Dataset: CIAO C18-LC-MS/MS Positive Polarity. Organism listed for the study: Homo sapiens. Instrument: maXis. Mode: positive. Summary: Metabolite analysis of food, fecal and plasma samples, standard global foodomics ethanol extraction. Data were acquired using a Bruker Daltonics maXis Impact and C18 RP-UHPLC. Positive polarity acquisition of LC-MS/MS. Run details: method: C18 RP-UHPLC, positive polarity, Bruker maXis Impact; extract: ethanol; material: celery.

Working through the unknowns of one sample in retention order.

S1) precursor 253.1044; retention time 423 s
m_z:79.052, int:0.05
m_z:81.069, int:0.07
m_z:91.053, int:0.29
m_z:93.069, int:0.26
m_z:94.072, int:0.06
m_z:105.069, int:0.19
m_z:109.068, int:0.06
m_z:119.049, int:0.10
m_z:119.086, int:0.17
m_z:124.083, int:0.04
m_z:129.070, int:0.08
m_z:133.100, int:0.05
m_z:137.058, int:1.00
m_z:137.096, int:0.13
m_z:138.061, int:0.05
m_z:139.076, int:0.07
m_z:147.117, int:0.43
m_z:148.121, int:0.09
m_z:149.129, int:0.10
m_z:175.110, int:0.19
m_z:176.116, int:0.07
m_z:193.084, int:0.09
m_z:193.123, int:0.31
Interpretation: Best ion formula, uncertain: C11H18NaO5+. This spectrum alone may not be enough to confirm it.
Assigned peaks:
  193.084: C9H14NaO3+ loss of C2H4O2
  175.110: C10H16NaO+ loss of CH2O4
  139.076: C8H11O2+
  137.096: C9H13O+
  129.070: C10H9+
  119.086: C9H11+
  119.049: C8H7O+
  105.069: C8H9+
  93.069: C7H9+
  91.053: C7H7+

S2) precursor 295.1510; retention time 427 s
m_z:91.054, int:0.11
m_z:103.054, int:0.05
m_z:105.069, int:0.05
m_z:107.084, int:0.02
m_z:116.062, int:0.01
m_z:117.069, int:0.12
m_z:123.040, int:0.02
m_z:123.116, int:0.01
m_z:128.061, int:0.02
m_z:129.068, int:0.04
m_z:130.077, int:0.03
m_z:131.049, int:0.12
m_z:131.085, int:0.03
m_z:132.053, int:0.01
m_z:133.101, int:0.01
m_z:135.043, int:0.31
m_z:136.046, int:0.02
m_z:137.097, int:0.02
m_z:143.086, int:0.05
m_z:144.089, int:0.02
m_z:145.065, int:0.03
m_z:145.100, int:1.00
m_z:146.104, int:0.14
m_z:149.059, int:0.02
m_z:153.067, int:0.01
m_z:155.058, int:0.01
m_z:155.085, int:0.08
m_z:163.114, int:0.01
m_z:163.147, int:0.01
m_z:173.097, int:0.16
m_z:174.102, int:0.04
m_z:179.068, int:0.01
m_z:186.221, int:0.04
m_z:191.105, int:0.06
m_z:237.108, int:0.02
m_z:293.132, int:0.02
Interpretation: Small ions: 155.085 C12H11+, 145.100 C11H13+, 117.069 C9H9+, 103.054 C8H7+, 91.054 C7H7+.

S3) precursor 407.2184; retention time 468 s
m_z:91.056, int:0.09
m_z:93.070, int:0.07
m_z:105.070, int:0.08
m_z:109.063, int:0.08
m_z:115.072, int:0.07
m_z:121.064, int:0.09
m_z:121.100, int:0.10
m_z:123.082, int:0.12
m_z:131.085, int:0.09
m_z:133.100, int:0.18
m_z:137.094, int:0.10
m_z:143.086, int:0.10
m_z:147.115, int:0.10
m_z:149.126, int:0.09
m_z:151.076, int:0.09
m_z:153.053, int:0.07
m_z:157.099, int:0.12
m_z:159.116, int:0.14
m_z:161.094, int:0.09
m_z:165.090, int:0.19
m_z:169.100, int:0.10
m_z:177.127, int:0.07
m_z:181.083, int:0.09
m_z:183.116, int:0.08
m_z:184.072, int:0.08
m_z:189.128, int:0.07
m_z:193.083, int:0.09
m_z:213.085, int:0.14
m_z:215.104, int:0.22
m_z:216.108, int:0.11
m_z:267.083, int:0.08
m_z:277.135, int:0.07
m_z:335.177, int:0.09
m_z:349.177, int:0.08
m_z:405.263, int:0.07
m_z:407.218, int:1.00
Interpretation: Small ions: 159.116 C12H15+, 133.100 C10H13+, 131.085 C10H11+, 105.070 C8H9+, 93.070 C7H9+.
